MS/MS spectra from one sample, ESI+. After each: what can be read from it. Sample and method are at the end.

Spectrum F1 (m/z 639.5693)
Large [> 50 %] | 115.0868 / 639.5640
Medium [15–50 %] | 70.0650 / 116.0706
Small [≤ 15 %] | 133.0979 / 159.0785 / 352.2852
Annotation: C38H75N2O5+; most likely C38H74N2O5 as [M+H]+. No structure assigned. Likely class: Carboxylic acids and derivatives. (p = 1.00). RT = 18.6 min.
Peak assignments: 70.0650 = C4H8N+ | 115.0868 = C5H11N2O+ | 116.0706 = C5H10NO2+ | 133.0979 = C5H13N2O2+ | 352.2852 = C21H38NO3+ | 639.5640 = precursor
Ranked candidates for C38H74N2O5 [M+H]+: CCCCCCCCCCCCCCCCC(=O)OC(CCCCCCCCCCCCC)CC(=O)NC(CCCN)C(=O)O (in silico) 8% | CCCCCCCCCCCCCCCCC(=O)OC(CCCCCCCC)CCCCCCC(=O)NC(CCCN)C(=O)O 3% | CC(C)CCCCCCCCCCCCCC(=O)OC(CCCCCCCCCCC(C)C)CC(=O)NC(CCCN)C(=O)O (in silico) 3% | not listed 86%

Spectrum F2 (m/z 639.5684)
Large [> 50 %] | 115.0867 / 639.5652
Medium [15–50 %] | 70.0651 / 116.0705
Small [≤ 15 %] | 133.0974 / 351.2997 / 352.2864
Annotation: C38H75N2O5+; most likely C38H74N2O5 as [M+H]+. No structure assigned. Likely class: Carboxylic acids and derivatives. (p = 1.00). RT = 18.6 min.
Peak assignments: 70.0651 = C4H8N+ | 115.0867 = C5H11N2O+ | 116.0705 = C5H10NO2+ | 133.0974 = C5H13N2O2+ | 351.2997 = C21H39N2O2+ | 639.5652 = precursor
Ranked candidates for C38H74N2O5 [M+H]+: CCCCCCCCCCCCCCCCC(=O)OC(CCCCCCCCCCCCC)CC(=O)NC(CCCN)C(=O)O (in silico) 8% | CCCCCCCCCCCCCCCCC(=O)OC(CCCCCCCC)CCCCCCC(=O)NC(CCCN)C(=O)O 3% | CC(C)CCCCCCCCCCCCCC(=O)OC(CCCCCCCCCCC(C)C)CC(=O)NC(CCCN)C(=O)O (in silico) 3% | not listed 86%

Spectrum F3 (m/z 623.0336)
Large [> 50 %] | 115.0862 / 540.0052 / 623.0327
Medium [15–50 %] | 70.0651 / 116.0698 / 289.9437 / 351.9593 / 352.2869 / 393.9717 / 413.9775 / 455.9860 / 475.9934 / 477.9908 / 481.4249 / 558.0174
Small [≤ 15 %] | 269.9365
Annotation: By mass alone: 115.0862 C5H11N2O+, 70.0651 C4H8N+. No confident formula. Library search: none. RT = 18.7 min

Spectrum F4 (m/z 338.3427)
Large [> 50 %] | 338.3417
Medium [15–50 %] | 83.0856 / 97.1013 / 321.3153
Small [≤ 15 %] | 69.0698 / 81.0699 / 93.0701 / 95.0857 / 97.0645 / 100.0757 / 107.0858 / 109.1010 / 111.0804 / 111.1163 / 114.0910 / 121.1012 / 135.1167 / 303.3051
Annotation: C22H44NO+; most likely C22H43NO as [M+H]+. No structure assigned. Likely class: Fatty Acyls. (p = 0.96). RT = 18.8 min.
Peak assignments: 69.0698 = C5H9+ | 81.0699 = C6H9+ | 83.0856 = C6H11+ | 93.0701 = C7H9+ | 95.0857 = C7H11+ | 97.0645 = C6H9O+ | 97.1013 = C7H13+ | 100.0757 = C5H10NO+ | 107.0858 = C8H11+ | 109.1010 = C8H13+ | 111.0804 = C7H11O+ | 111.1163 = C8H15+ | 114.0910 = C6H12NO+ | 121.1012 = C9H13+ | 135.1167 = C10H15+ | 303.3051 = C22H39+ loss of H2O + NH3 | 321.3153 = C22H41O+ loss of NH3 | 338.3417 = precursor

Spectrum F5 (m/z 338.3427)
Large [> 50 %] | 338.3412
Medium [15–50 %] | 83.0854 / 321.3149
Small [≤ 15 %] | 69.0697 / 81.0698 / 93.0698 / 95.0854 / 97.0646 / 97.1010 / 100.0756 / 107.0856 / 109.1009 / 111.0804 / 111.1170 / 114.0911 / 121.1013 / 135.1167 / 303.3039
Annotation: C22H44NO+; most likely C22H43NO as [M+H]+. No structure assigned. Likely class: Fatty Acyls. (p = 0.96). RT = 18.8 min.
Peak assignments: 69.0697 = C5H9+ | 81.0698 = C6H9+ | 83.0854 = C6H11+ | 93.0698 = C7H9+ | 95.0854 = C7H11+ | 97.0646 = C6H9O+ | 97.1010 = C7H13+ | 100.0756 = C5H10NO+ | 107.0856 = C8H11+ | 109.1009 = C8H13+ | 111.0804 = C7H11O+ | 111.1170 = C8H15+ | 114.0911 = C6H12NO+ | 121.1013 = C9H13+ | 135.1167 = C10H15+ | 303.3039 = C22H39+ loss of H2O + NH3 | 321.3149 = C22H41O+ loss of NH3 | 338.3412 = precursor

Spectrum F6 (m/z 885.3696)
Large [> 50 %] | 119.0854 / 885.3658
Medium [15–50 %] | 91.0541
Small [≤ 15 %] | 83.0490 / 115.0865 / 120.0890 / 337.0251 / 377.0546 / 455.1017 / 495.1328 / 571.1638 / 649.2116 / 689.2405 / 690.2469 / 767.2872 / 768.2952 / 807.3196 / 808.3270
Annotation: By mass alone: 119.0854 C9H11+, 91.0541 C7H7+. No confident formula. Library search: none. RT = 18.8 min

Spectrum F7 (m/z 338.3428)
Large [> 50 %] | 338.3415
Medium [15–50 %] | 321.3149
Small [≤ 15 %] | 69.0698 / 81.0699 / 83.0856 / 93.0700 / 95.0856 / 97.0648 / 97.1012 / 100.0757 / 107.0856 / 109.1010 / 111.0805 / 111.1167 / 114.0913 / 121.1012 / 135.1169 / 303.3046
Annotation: C22H44NO+; most likely C22H43NO as [M+H]+. No structure assigned. Likely class: Fatty Acyls. (p = 0.96). RT = 18.9 min.
Peak assignments: 69.0698 = C5H9+ | 81.0699 = C6H9+ | 83.0856 = C6H11+ | 93.0700 = C7H9+ | 95.0856 = C7H11+ | 97.0648 = C6H9O+ | 97.1012 = C7H13+ | 100.0757 = C5H10NO+ | 107.0856 = C8H11+ | 109.1010 = C8H13+ | 111.0805 = C7H11O+ | 111.1167 = C8H15+ | 114.0913 = C6H12NO+ | 121.1012 = C9H13+ | 135.1169 = C10H15+ | 303.3046 = C22H39+ loss of H2O + NH3 | 321.3149 = C22H41O+ loss of NH3 | 338.3415 = precursor

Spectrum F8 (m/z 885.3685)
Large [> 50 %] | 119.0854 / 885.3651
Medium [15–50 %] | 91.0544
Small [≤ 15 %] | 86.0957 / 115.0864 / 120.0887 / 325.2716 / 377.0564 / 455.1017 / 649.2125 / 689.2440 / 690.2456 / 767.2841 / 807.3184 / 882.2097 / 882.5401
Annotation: By mass alone: 119.0854 C9H11+, 115.0864 C5H11N2O+, 91.0544 C7H7+, 86.0957 C5H12N+. No confident formula. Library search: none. RT = 18.9 min

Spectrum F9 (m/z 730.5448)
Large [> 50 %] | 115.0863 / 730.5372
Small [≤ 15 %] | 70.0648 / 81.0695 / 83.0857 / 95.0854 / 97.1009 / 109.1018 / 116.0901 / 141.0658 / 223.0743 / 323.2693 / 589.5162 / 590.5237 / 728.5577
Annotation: By mass alone: 141.0658 C6H9N2O2+, 115.0863 C5H11N2O+, 95.0854 C7H11+, 81.0695 C6H9+, 70.0648 C4H8N+. No confident formula. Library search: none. RT = 19.0 min

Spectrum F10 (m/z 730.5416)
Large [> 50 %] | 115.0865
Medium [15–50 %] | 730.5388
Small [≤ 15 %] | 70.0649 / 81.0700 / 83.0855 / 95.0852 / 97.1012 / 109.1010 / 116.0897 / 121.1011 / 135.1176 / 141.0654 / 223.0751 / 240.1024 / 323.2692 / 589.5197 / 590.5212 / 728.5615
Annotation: Tentative composition C40H77NO8P+. Some main peaks are unassigned, so the spectrum may be mixed. RT = 19.0 min

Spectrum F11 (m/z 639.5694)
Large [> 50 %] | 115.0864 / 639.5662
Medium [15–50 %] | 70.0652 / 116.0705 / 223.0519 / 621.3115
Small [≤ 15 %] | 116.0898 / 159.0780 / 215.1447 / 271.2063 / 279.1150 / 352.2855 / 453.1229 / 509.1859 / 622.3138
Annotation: Tentatively 5-amino-2-(9-decanoyloxytricosanoylamino)pentanoic acid, CCCCCCCCCCCCCCC(CCCCCCCC(=O)NC(CCCN)C(=O)O)OC(=O)CCCCCCCCC or a related isomer (C38H74N2O5, [M+H]+). Likely class: Carboxylic acids and derivatives. (p = 0.52). RT = 19.0 min.
Peak assignments: 70.0652 = C4H8N+ | 115.0864 = C5H11N2O+ | 116.0705 = C5H10NO2+ | 271.2063 = C19H27O+ | 352.2855 = C21H38NO3+ | 639.5662 = precursor
Ranked candidates for C38H74N2O5 [M+H]+: 5-amino-2-(9-decanoyloxytricosanoylamino)pentanoic acid, CCCCCCCCCCCCCCC(CCCCCCCC(=O)NC(CCCN)C(=O)O)OC(=O)CCCCCCCCC 7% | 5-amino-2-(9-undecanoyloxydocosanoylamino)pentanoic acid, CCCCCCCCCCCCCC(CCCCCCCC(=O)NC(CCCN)C(=O)O)OC(=O)CCCCCCCCCC 7% | CCCCCCCCCCCCCCCC(=O)OC(CCCCCCCCCCCCCC)CC(=O)NC(CCCN)C(=O)O 4% | not listed 82%

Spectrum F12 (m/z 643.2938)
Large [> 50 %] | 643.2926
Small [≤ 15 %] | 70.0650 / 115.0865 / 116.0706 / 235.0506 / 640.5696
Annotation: By mass alone: 116.0706 C5H10NO2+, 115.0865 C5H11N2O+, 70.0650 C4H8N+. Ranked ion formulas (unconfirmed): C26H47N2O16+ (88% of fragment height). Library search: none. RT = 19.0 min

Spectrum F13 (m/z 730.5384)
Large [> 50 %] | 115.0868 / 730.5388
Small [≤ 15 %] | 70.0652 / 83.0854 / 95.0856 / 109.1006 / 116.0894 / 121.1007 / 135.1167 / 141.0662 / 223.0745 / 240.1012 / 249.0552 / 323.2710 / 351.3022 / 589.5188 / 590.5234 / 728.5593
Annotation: Losses from the precursor: C2H8NO4P to 589.5188. By mass alone: 115.0868 C5H11N2O+, 95.0856 C7H11+, 70.0652 C4H8N+. Ranked ion formulas (unconfirmed): C42H72N3O7+ (82% of fragment height). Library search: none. RT = 19.0 min

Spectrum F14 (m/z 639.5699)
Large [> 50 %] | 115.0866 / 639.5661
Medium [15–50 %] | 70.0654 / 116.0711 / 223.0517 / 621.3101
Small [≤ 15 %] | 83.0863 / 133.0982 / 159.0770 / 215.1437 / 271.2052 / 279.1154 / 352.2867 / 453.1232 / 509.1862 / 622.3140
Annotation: Tentatively 5-amino-2-(9-decanoyloxytricosanoylamino)pentanoic acid, CCCCCCCCCCCCCCC(CCCCCCCC(=O)NC(CCCN)C(=O)O)OC(=O)CCCCCCCCC or a related isomer (C38H74N2O5, [M+H]+). Likely class: Carboxylic acids and derivatives. (p = 0.52). RT = 19.0 min.
Peak assignments: 70.0654 = C4H8N+ | 115.0866 = C5H11N2O+ | 116.0711 = C5H10NO2+ | 159.0770 = C6H11N2O3+ | 215.1437 = C15H19O+ | 271.2052 = C19H27O+ | 639.5661 = precursor
Ranked candidates for C38H74N2O5 [M+H]+: 5-amino-2-(9-decanoyloxytricosanoylamino)pentanoic acid, CCCCCCCCCCCCCCC(CCCCCCCC(=O)NC(CCCN)C(=O)O)OC(=O)CCCCCCCCC 7% | 5-amino-2-(9-undecanoyloxydocosanoylamino)pentanoic acid, CCCCCCCCCCCCCC(CCCCCCCC(=O)NC(CCCN)C(=O)O)OC(=O)CCCCCCCCCC 7% | CCCCCCCCCCCCCCCC(=O)OC(CCCCCCCCCCCCCC)CC(=O)NC(CCCN)C(=O)O 4% | not listed 82%

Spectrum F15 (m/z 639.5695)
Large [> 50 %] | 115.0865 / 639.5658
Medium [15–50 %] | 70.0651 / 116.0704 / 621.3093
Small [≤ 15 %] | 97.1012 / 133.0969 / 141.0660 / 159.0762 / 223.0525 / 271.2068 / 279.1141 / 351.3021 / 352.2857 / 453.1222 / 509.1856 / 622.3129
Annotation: Tentatively 5-amino-2-(9-decanoyloxytricosanoylamino)pentanoic acid, CCCCCCCCCCCCCCC(CCCCCCCC(=O)NC(CCCN)C(=O)O)OC(=O)CCCCCCCCC or a related isomer (C38H74N2O5, [M+H]+). Likely class: Carboxylic acids and derivatives. (p = 0.52). RT = 19.1 min.
Peak assignments: 70.0651 = C4H8N+ | 115.0865 = C5H11N2O+ | 116.0704 = C5H10NO2+ | 133.0969 = C5H13N2O2+ | 352.2857 = C21H38NO3+ | 639.5658 = precursor
Ranked candidates for C38H74N2O5 [M+H]+: 5-amino-2-(9-decanoyloxytricosanoylamino)pentanoic acid, CCCCCCCCCCCCCCC(CCCCCCCC(=O)NC(CCCN)C(=O)O)OC(=O)CCCCCCCCC 7% | 5-amino-2-(9-undecanoyloxydocosanoylamino)pentanoic acid, CCCCCCCCCCCCCC(CCCCCCCC(=O)NC(CCCN)C(=O)O)OC(=O)CCCCCCCCCC 7% | CCCCCCCCCCCCCCCC(=O)OC(CCCCCCCCCCCCCC)CC(=O)NC(CCCN)C(=O)O 4% | not listed 82%

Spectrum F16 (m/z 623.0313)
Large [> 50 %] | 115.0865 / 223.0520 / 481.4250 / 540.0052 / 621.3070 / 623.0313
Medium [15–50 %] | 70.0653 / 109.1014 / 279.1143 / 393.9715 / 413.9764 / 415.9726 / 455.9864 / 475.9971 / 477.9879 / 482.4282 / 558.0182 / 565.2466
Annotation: By mass alone: 115.0865 C5H11N2O+, 109.1014 C8H13+, 70.0653 C4H8N+. No confident formula. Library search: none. RT = 19.1 min

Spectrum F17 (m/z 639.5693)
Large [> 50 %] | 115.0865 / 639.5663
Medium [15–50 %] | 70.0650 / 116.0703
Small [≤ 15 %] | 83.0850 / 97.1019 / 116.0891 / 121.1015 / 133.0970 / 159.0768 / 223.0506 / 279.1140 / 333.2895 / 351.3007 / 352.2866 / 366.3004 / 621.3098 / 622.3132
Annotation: C38H75N2O5+; most likely C38H74N2O5 as [M+H]+. No structure assigned. Likely class: Carboxylic acids and derivatives. (p = 0.99). RT = 19.1 min.
Peak assignments: 70.0650 = C4H8N+ | 115.0865 = C5H11N2O+ | 116.0703 = C5H10NO2+ | 133.0970 = C5H13N2O2+ | 159.0768 = C6H11N2O3+ | 351.3007 = C21H39N2O2+ | 639.5663 = precursor
Ranked candidates for C38H74N2O5 [M+H]+: CCCCCCCCCCCCCCCCC(=O)OC(CCCCCCCCCCCCC)CC(=O)NC(CCCN)C(=O)O (in silico) 8% | CCCCCCCCCCCCCCCCC(=O)OC(CCCCCCCC)CCCCCCC(=O)NC(CCCN)C(=O)O 3% | CC(C)CCCCCCCCCCCCCC(=O)OC(CCCCCCCCCCC(C)C)CC(=O)NC(CCCN)C(=O)O (in silico) 3% | not listed 86%

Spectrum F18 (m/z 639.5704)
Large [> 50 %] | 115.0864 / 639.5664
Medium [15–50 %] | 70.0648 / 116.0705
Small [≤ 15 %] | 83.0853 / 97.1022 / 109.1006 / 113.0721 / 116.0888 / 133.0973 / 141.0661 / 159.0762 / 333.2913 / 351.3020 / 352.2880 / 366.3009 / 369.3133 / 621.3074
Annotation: C38H75N2O5+; most likely C38H74N2O5 as [M+H]+. No structure assigned. Likely class: Carboxylic acids and derivatives. (p = 1.00). RT = 19.1 min.
Peak assignments: 70.0648 = C4H8N+ | 115.0864 = C5H11N2O+ | 116.0705 = C5H10NO2+ | 133.0973 = C5H13N2O2+ | 159.0762 = C6H11N2O3+ | 366.3009 = C22H40NO3+ | 639.5664 = precursor
Ranked candidates for C38H74N2O5 [M+H]+: CCCCCCCCCCCCCCCCC(=O)OC(CCCCCCCCCCCCC)CC(=O)NC(CCCN)C(=O)O (in silico) 8% | CCCCCCCCCCCCCCCCC(=O)OC(CCCCCCCC)CCCCCCC(=O)NC(CCCN)C(=O)O 3% | CC(C)CCCCCCCCCCCCCC(=O)OC(CCCCCCCCCCC(C)C)CC(=O)NC(CCCN)C(=O)O (in silico) 3% | not listed 86%

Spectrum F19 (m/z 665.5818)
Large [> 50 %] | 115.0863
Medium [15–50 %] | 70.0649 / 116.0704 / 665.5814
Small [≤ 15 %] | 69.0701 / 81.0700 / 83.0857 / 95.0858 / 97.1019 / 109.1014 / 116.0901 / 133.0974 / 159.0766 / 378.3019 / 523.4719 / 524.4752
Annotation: C40H77N2O5+; most likely C40H76N2O5 as [M+H]+. No structure assigned. Likely class: Carboxylic acids and derivatives. (p = 0.97). RT = 19.2 min.
Peak assignments: 70.0649 = C4H8N+ | 81.0700 = C6H9+ | 95.0858 = C7H11+ | 109.1014 = C8H13+ | 115.0863 = C5H11N2O+ | 116.0704 = C5H10NO2+ | 133.0974 = C5H13N2O2+ | 523.4719 = C33H63O4+ | 665.5814 = precursor
Ranked candidates for C40H76N2O5 [M+H]+: CCCCCCCCC=CC(CCCCCCC(=O)NC(CCCN)C(=O)O)OC(=O)CCCCCCCCCCCCCCCC 16% | CCCCCCCCCCCCCC(CC(=O)NC(CCCN)C(=O)O)OC(=O)CCCCCCCCCC1CC1CCCCCC 9% | CCCCCCCCC=CCCCC(CCCCCCCC(=O)NC(CCCN)C(=O)O)OC(=O)CCCCCCCCCCCC 3% | not listed 72%

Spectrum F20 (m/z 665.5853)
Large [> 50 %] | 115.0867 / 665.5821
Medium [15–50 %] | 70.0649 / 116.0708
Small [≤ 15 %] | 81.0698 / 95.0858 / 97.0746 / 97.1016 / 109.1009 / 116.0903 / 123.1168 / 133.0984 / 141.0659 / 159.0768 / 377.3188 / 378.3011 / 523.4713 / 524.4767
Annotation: Tentatively CCCCCCCCCC=CCCCCCCCCCC(=O)OC(CCCCCC)CCCCCCC(=O)NC(CCCN)C(=O)O or a related isomer (C40H76N2O5, [M+H]+). Likely class: Carboxylic acids and derivatives. (p = 0.52). RT = 19.2 min.
Peak assignments: 70.0649 = C4H8N+ | 95.0858 = C7H11+ | 115.0867 = C5H11N2O+ | 116.0708 = C5H10NO2+ | 378.3011 = C23H40NO3+ | 523.4713 = C33H63O4+ | 665.5821 = precursor

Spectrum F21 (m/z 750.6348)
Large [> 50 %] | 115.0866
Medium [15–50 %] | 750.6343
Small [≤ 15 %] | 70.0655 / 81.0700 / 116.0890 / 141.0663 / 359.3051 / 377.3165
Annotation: By mass alone: 115.0866 C5H11N2O+, 70.0655 C4H8N+. No confident formula. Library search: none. RT = 19.2 min

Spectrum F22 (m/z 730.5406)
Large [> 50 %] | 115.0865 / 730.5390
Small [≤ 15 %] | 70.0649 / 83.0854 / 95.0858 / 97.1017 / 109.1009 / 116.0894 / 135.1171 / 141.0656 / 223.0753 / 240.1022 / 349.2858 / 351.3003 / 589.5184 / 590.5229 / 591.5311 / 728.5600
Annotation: Losses from the precursor: C2H8NO4P to 589.5184. By mass alone: 115.0865 C5H11N2O+, 109.1009 C8H13+, 95.0858 C7H11+, 70.0649 C4H8N+. No confident formula. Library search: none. RT = 19.2 min

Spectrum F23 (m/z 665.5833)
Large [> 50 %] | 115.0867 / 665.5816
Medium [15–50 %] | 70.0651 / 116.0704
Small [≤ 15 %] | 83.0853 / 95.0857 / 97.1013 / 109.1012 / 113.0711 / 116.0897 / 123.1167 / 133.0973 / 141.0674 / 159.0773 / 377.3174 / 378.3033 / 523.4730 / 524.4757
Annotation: C40H77N2O5+; most likely C40H76N2O5 as [M+H]+. No structure assigned. Likely class: Carboxylic acids and derivatives. (p = 0.96). RT = 19.2 min.
Peak assignments: 70.0651 = C4H8N+ | 95.0857 = C7H11+ | 109.1012 = C8H13+ | 115.0867 = C5H11N2O+ | 116.0704 = C5H10NO2+ | 133.0973 = C5H13N2O2+ | 523.4730 = C33H63O4+ | 665.5816 = precursor
Ranked candidates for C40H76N2O5 [M+H]+: CCCCCCCCC=CC(CCCCCCC(=O)NC(CCCN)C(=O)O)OC(=O)CCCCCCCCCCCCCCCC 16% | CCCCCCCCCCCCCC(CC(=O)NC(CCCN)C(=O)O)OC(=O)CCCCCCCCCC1CC1CCCCCC 9% | CCCCCCCCC=CCCCC(CCCCCCCC(=O)NC(CCCN)C(=O)O)OC(=O)CCCCCCCCCCCC 3% | not listed 72%

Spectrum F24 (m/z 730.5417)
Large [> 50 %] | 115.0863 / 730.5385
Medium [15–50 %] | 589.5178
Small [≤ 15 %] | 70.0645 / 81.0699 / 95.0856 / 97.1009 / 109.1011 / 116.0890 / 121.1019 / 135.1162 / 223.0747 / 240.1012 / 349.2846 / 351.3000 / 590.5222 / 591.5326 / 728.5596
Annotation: By mass alone: 115.0863 C5H11N2O+, 109.1011 C8H13+, 97.1009 C7H13+, 95.0856 C7H11+, 70.0645 C4H8N+. No confident formula. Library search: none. RT = 19.3 min

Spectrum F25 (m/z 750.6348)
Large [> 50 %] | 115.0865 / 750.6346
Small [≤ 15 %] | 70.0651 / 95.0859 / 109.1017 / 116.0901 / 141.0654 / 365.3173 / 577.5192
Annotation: By mass alone: 115.0865 C5H11N2O+, 95.0859 C7H11+, 70.0651 C4H8N+. No confident formula. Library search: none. RT = 19.3 min

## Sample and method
Sample origin: Vibrio coralliilyticus
Acquired on: impact II
Study design: Reference dataset of bacterial culture extracts contributed to the microbeMASST library. It includes Burkholderia thailandensis isolates grown in culture and Vibrio coralliilyticus and Pseudoalteromonas strains isolated from coral. Culture medium blanks are included.
Material: bacterial culture from coral isolate
Extract: dried (lyophilized) material
